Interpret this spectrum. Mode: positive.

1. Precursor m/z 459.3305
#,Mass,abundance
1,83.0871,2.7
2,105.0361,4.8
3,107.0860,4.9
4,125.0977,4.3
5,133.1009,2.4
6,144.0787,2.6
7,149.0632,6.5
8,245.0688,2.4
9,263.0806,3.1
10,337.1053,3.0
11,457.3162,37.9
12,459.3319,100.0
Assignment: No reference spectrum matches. Formula: undetermined. Low-mass fragments fit 133.1009 C10H13+, 107.0860 C8H11+. tR 5.7 min.

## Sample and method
Species: Homo sapiens
Acquired on: maXis
Preparation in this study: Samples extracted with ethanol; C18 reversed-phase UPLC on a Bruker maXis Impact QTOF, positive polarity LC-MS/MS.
Clinical group: healthy late preterm infant
Material: oral cavity swab
Method: C18 RP-UPLC maXis Impact positive mode
